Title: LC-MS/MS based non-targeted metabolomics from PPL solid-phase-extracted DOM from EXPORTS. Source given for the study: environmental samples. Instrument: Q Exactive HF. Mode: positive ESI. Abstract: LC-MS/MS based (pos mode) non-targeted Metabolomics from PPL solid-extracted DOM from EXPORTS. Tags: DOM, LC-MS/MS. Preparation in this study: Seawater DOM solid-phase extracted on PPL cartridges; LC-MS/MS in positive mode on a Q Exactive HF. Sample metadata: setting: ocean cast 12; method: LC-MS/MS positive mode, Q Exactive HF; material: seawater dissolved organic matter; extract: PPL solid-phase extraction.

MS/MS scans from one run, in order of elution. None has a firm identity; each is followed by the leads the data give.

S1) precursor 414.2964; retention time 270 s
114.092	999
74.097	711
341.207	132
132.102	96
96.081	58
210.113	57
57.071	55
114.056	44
Likely formula C21H39N3O5 ([M+H]+, ion C21H40N3O5+). (p = 0.77).
Annotated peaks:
57.071 C4H9+
74.097 C4H12N+
96.081 C6H10N+
114.056 C5H8NO2+
114.092 C6H12NO+
132.102 C6H14NO2+
210.113 C11H16NO3+

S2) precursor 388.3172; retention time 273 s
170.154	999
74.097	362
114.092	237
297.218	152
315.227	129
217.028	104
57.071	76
Tentative formulas, best first: C20H42N3O4+ 0.10. Fragments with one fitting formula: 170.154 C10H20NO+, 114.092 C6H12NO+, 74.097 C4H12N+.

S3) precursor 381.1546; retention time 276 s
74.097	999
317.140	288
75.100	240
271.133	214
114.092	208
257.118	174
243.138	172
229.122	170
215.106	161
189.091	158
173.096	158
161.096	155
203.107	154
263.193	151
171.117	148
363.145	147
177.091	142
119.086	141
Likely formula C19H24O8 ([M+H]+, ion C19H25O8+). (p = 0.96).
Annotated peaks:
119.086 C9H11+
161.096 C11H13O+
171.117 C13H15+
173.096 C12H13O+
177.091 C11H13O2+
203.107 C13H15O2+
229.122 C15H17O2+
257.118 C16H17O3+
271.133 C17H19O3+
317.140 C18H21O5+
363.145 C19H23O7+

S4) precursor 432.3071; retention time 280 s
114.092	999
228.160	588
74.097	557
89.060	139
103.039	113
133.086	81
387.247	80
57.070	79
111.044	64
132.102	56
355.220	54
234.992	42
Tentative composition C21H42N3O6+. (p = 0.55).
Annotated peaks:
57.070 C4H9+
74.097 C4H12N+
103.039 C4H7O3+
111.044 C6H7O2+
114.092 C6H12NO+
132.102 C6H14NO2+
228.160 C12H22NO3+

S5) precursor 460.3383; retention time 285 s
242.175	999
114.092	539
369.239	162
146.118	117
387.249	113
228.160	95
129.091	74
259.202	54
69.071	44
Likely formula C23H42N2O6 ([M+NH4]+, ion C23H46N3O6+). (p = 0.85).
Annotated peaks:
69.071 C5H9+
114.092 C6H12NO+
129.091 C7H13O2+
146.118 C7H16NO2+
228.160 C12H22NO3+
242.175 C13H24NO3+
259.202 C13H27N2O3+

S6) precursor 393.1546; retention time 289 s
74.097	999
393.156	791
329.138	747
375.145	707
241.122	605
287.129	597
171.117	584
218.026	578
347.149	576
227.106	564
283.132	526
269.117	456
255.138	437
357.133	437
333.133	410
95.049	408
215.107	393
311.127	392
Likely formula C20H24O8 ([M+H]+, ion C20H25O8+). (p = 0.89).
Annotated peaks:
95.049 C6H7O+
171.117 C13H15+
215.107 C14H15O2+
255.138 C17H19O2+
287.129 C17H19O4+
375.145 C20H23O7+
393.156 precursor
Candidates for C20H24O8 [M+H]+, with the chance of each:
CC1=CC(=O)C(O)C2(C)C1CC1OC(=O)C(C)C(CC(=O)O)C13COC(=O)C23, p=7%
CC1C(=O)OC2CC34C5CC(C(C)(C)C)C36CC(=O)OC6OC4(C(=O)O5)C21O, p=7%
CC1C(=O)OC2CC34C5CC(C(C)(C)C)C36C(OC(=O)C6O)OC4(C(=O)O5)C21, p=6%
CC1C(=O)OC2C1C13OC4OC(=O)CC45C(C(C)(C)C)CC(OC1=O)C35C2O, p=4%
CC1C(C)C23C(OC(=O)C2O)OC24C(=O)OC1C32C(C)C1OC(=O)C(C)C14C, p=3%
something else, p=73%

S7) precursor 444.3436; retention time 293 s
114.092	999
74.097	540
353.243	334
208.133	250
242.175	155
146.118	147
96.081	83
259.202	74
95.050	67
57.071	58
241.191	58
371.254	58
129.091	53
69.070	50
Fragments with one fitting formula: 146.118 C7H16NO2+, 129.091 C7H13O2+, 114.092 C6H12NO+, 96.081 C6H10N+, 95.050 C6H7O+, 74.097 C4H12N+, 69.070 C5H9+.

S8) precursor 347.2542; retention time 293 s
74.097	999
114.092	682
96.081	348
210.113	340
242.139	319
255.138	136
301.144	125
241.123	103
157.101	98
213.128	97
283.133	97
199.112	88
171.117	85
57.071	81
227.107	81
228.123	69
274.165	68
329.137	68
Tentative composition C17H35N2O5+. Another ion of the same compound would help confirm this. (p = 0.57).
Annotated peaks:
57.071 C4H9+
74.097 C4H12N+
96.081 C6H10N+
114.092 C6H12NO+
157.101 C12H13+
171.117 C13H15+
